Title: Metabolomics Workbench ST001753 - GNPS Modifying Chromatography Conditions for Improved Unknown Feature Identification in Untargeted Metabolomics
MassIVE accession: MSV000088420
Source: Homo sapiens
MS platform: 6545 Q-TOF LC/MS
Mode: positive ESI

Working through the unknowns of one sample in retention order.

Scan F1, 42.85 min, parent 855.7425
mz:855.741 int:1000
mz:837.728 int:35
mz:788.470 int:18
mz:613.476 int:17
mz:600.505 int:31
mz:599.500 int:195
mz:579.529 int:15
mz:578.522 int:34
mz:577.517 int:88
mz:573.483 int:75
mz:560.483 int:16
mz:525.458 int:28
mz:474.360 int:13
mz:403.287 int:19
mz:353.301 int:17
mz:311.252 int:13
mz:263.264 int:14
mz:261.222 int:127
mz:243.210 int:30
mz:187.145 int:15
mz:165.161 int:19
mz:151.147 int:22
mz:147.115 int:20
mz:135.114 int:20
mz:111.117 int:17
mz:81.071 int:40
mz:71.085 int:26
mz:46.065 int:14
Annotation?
Tentative composition C55H99O6+.
Assigned peaks: 71.085 C5H11+ | 111.117 C8H15+ | 243.210 C18H27+ | 261.222 C18H29O+ | 573.483 C37H65O4+ | 577.517 C37H69O4+ | 599.500 C39H67O4+ | 837.728 C55H97O5+ | 855.741 C55H99O6+ (precursor)

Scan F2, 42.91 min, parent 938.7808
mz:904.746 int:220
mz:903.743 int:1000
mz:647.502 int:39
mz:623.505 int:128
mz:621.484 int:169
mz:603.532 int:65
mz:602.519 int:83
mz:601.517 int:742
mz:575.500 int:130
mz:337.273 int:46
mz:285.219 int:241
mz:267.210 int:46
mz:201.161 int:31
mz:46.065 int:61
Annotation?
Tentative composition C59H104NO7+.
Assigned peaks: 267.210 C20H27+ | 337.273 C21H37O3+ | 575.500 C37H67O4+ | 601.517 C39H69O4+ | 603.532 C39H71O4+ | 621.484 C41H65O4+ | 623.505 C41H67O4+ | 903.743 C59H99O6+

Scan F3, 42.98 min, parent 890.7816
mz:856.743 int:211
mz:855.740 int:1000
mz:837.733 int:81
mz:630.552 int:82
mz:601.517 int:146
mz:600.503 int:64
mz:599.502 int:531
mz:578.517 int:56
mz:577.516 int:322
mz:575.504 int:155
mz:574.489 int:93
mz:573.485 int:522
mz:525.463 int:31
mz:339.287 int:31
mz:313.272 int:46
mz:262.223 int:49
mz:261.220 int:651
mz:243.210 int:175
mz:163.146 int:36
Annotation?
Likely formula C55H100O7 ([M+NH4]+, ion C55H104NO7+). Likely class: Glycerolipids.
Assigned peaks: 243.210 C18H27+ | 261.220 C18H29O+ | 313.272 C19H37O3+ | 573.485 C37H65O4+ | 575.504 C37H67O4+ | 577.516 C37H69O4+ | 601.517 C39H69O4+ | 837.733 C55H97O5+ | 855.740 C55H99O6+

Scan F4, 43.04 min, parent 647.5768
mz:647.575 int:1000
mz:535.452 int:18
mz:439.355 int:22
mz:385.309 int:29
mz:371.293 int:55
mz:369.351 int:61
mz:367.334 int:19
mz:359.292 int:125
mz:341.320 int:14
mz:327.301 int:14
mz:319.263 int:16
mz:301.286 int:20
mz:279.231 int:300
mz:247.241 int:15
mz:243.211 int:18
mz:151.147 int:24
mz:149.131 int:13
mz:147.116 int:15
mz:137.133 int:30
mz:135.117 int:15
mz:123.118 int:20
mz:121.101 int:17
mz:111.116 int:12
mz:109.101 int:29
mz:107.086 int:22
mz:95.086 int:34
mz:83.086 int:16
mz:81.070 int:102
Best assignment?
Tentative composition C45H75O2+. Likely class: Steroids and steroid derivatives.
Assigned peaks: 81.070 C6H9+ | 95.086 C7H11+ | 107.086 C8H11+ | 109.101 C8H13+ | 111.116 C8H15+ | 121.101 C9H13+ | 135.117 C10H15+ | 137.133 C10H17+ | 147.116 C11H15+ | 149.131 C11H17+ | 151.147 C11H19+ | 243.211 C18H27+ | 247.241 C18H31+ | 279.231 C18H31O2+ | 319.263 C21H35O2+ | 341.320 C25H41+ | 359.292 C24H39O2+ | 367.334 C27H43+ | 369.351 C27H45+ | 371.293 C25H39O2+ | 385.309 C26H41O2+ | 439.355 C30H47O2+ | 535.452 C37H59O2+ | 647.575 C45H75O2+ (precursor)

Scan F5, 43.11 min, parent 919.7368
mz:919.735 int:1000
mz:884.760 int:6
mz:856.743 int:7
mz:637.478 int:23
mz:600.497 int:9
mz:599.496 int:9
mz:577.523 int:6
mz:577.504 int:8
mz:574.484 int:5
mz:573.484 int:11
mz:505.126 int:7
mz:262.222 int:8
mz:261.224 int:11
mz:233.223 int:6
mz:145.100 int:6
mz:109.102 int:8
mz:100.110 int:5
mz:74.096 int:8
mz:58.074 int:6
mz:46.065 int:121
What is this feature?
Small ions: 109.102 C8H13+, 74.096 C4H12N+, 46.065 C2H8N+.

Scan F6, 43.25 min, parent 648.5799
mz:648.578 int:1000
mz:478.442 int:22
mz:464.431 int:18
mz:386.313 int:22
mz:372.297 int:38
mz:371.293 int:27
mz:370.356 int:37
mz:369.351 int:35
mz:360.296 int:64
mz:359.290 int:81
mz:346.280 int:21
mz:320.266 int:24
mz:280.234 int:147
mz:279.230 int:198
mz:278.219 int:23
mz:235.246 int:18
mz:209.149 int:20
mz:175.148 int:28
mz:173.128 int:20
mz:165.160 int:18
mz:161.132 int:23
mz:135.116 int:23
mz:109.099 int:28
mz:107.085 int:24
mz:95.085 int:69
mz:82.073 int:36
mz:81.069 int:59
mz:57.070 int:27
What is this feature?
Small ions: 161.132 C12H17+, 135.116 C10H15+, 107.085 C8H11+, 95.085 C7H11+, 81.069 C6H9+, 57.070 C4H9+.

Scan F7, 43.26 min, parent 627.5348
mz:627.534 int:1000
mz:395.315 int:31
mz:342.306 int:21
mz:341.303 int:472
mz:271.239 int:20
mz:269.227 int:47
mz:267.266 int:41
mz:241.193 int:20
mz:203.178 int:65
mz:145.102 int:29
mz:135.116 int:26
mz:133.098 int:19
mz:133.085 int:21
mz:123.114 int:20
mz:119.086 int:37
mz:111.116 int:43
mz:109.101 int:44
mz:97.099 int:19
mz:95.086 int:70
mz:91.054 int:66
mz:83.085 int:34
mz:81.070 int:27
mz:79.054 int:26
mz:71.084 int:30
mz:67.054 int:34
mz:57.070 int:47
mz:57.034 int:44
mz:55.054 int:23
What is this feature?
Likely formula C41H72O5 ([M+H-H2O]+, ion C41H71O4+). Likely class: Glycerolipids.
Assigned peaks: 55.054 C4H7+ | 57.034 C3H5O+ | 57.070 C4H9+ | 67.054 C5H7+ | 79.054 C6H7+ | 81.070 C6H9+ | 83.085 C6H11+ | 91.054 C7H7+ | 95.086 C7H11+ | 109.101 C8H13+ | 111.116 C8H15+ | 119.086 C9H11+ | 135.116 C10H15+ | 203.178 C15H23+ | 269.227 C20H29+ | 341.303 C21H41O3+ | 395.315 C24H43O4+ | 627.534 C41H71O4+ (precursor)

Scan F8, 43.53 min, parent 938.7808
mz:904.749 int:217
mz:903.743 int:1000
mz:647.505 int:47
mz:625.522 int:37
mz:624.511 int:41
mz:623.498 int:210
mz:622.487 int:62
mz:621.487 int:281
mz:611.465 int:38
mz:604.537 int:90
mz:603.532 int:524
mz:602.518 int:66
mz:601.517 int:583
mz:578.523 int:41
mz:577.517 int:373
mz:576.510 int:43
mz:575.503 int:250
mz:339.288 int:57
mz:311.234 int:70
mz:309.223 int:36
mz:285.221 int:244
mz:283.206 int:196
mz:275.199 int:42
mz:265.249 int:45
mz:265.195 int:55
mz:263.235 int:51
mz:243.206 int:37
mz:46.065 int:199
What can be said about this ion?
Tentative composition C57H105NNaO7+. Another ion of the same compound would help confirm this.
Assigned peaks: 46.065 C2H8N+ | 265.195 C20H25+ | 265.249 C16H34NaO+ | 283.206 C20H27O+ | 285.221 C20H29O+ | 311.234 C20H32NaO+ | 576.510 C38H67NNaO+ | 621.487 C39H66NaO4+ | 623.498 C39H68NaO4+

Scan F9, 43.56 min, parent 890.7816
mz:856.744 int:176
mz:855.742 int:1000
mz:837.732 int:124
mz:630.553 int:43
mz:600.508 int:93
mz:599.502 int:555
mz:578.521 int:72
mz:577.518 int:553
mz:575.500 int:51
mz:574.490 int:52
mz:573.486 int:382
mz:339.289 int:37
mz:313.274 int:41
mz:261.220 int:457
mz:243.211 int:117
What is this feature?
Likely formula C55H100O7 ([M+NH4]+, ion C55H104NO7+). Likely class: Glycerolipids.
Assigned peaks: 243.211 C18H27+ | 261.220 C18H29O+ | 313.274 C19H37O3+ | 573.486 C37H65O4+ | 575.500 C37H67O4+ | 577.518 C37H69O4+ | 837.732 C55H97O5+ | 855.742 C55H99O6+

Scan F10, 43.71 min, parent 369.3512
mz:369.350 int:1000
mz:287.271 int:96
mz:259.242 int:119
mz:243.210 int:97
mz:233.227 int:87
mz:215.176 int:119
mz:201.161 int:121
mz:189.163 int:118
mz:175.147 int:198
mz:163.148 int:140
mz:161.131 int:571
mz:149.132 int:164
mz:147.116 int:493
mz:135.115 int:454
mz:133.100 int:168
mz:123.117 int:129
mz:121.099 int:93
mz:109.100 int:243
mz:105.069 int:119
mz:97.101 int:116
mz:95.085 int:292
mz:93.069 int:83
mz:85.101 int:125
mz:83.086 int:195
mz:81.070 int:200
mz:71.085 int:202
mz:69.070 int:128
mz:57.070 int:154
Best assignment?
[M+H-2H2O]+ of C27H48O2; a weak lead is 5-beta-cholestan-3-beta,6-beta-diol, CC(C)CCCC(C)C1CCC2C3CC(O)C4CC(O)CCC4(C)C3CCC12C or something close to it. Likely class: Steroids and steroid derivatives.
Assigned peaks: 57.070 C4H9+ | 69.070 C5H9+ | 71.085 C5H11+ | 81.070 C6H9+ | 83.086 C6H11+ | 85.101 C6H13+ | 93.069 C7H9+ | 95.085 C7H11+ | 97.101 C7H13+ | 105.069 C8H9+ | 109.100 C8H13+ | 123.117 C9H15+ | 133.100 C10H13+ | 147.116 C11H15+ | 149.132 C11H17+ | 161.131 C12H17+ | 163.148 C12H19+ | 175.147 C13H19+ | 189.163 C14H21+ | 233.227 C17H29+ | 243.210 C18H27+ | 259.242 C19H31+ | 287.271 C21H35+ | 369.350 C27H45+ (precursor)

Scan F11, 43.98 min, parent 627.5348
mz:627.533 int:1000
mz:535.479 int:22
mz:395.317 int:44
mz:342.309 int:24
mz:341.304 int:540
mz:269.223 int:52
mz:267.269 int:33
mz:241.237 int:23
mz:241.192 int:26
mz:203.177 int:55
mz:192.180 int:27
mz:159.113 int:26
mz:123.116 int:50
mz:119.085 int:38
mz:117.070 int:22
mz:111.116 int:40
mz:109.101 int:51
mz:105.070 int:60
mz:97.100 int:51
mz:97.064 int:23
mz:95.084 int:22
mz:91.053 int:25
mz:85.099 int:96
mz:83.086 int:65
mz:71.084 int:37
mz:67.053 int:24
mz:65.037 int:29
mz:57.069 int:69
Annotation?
Tentative composition C41H71O4+.
Assigned peaks: 57.069 C4H9+ | 67.053 C5H7+ | 83.086 C6H11+ | 95.084 C7H11+ | 97.064 C6H9O+ | 97.100 C7H13+ | 105.070 C8H9+ | 109.101 C8H13+ | 111.116 C8H15+ | 117.070 C9H9+ | 119.085 C9H11+ | 123.116 C9H15+ | 267.269 C18H35O+ | 341.304 C21H41O3+ | 395.317 C24H43O4+ | 627.533 C41H71O4+ (precursor)

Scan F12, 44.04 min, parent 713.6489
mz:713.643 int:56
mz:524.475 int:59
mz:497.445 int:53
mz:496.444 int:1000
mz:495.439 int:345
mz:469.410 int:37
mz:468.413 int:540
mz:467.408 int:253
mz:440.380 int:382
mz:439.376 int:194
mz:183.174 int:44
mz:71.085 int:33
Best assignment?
Tentative composition C43H86NO6+. The selected precursor is its M+1 isotope peak.

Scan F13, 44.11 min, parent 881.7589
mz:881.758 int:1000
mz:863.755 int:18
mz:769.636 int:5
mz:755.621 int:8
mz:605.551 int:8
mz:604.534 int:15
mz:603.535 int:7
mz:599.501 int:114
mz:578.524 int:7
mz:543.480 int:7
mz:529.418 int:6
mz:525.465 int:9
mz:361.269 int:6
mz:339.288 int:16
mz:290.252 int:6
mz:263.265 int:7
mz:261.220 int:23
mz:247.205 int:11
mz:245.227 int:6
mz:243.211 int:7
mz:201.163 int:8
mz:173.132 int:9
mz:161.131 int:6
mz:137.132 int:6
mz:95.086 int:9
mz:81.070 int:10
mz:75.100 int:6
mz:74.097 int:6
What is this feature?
Likely formula C57H100O6 ([M+H]+, ion C57H101O6+). Likely class: Glycerolipids.
Assigned peaks: 81.070 C6H9+ | 95.086 C7H11+ | 137.132 C10H17+ | 161.131 C12H17+ | 173.132 C13H17+ | 201.163 C15H21+ | 243.211 C18H27+ | 245.227 C18H29+ | 247.205 C17H27O+ | 261.220 C18H29O+ | 339.288 C21H39O3+ | 525.465 C36H61O2+ | 599.501 C39H67O4+ | 603.535 C39H71O4+ | 605.551 C39H73O4+ | 755.621 C48H83O6+ | 769.636 C49H85O6+ | 881.758 C57H101O6+ (precursor)

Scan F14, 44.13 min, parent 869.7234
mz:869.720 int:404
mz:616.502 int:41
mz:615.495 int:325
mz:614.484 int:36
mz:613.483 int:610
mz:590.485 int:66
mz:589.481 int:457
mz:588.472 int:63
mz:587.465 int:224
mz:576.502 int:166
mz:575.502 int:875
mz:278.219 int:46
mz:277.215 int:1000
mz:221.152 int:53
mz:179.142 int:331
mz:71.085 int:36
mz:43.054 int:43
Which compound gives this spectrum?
Tentative composition C55H97O7+.
Assigned peaks: 43.054 C3H7+ | 179.142 C12H19O+ | 221.152 C14H21O2+ | 277.215 C18H29O2+ | 575.502 C37H67O4+ | 587.465 C37H63O5+ | 589.481 C37H65O5+ | 613.483 C39H65O5+ | 615.495 C39H67O5+ | 869.720 C55H97O7+ (precursor)

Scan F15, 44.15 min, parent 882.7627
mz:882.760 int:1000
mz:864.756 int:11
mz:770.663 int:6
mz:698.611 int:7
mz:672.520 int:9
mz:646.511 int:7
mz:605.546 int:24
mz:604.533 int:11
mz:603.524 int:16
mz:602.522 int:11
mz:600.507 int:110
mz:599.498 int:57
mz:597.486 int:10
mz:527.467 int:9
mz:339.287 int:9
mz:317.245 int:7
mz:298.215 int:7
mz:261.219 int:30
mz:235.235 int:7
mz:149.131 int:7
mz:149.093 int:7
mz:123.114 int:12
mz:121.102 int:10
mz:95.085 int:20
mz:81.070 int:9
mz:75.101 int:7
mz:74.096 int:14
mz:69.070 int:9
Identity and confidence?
Tentative composition C57H101O6+.
